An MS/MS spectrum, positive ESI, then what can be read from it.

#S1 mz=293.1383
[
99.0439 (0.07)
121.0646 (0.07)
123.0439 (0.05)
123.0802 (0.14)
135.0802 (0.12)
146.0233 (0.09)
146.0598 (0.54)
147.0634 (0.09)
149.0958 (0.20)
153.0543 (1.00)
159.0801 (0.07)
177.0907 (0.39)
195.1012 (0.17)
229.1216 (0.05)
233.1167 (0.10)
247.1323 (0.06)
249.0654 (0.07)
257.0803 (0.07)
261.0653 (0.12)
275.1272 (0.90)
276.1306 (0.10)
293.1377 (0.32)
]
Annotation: C16H21O5+; most likely C16H20O5 as [M+H]+. No structure assigned. Elutes at 4.7 min.
Fragment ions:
  99.0439 = C5H7O2+
  121.0646 = C8H9O+
  123.0439 = C7H7O2+
  123.0802 = C8H11O+
  135.0802 = C9H11O+
  149.0958 = C10H13O+
  153.0543 = C8H9O3+
  159.0801 = C11H11O+
  177.0907 = C11H13O2+
  195.1012 = C11H15O3+ (C5H6O2 lost)
  229.1216 = C15H17O2+ (CH2O2 + H2O lost)
  233.1167 = C14H17O3+ (C2H4O2 lost)
  247.1323 = C15H19O3+ (CH2O2 lost)
  275.1272 = C16H19O4+ (H2O lost)
  293.1377 = precursor

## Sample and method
Species named by the depositors: Alternaria
MS platform: Q Exactive
Study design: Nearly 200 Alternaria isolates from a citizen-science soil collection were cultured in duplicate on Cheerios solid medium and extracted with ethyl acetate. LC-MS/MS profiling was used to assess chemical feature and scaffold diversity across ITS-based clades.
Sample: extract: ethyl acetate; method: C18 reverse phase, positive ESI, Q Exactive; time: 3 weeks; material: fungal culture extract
Study: Chemical and Genetic Fungal Diversity
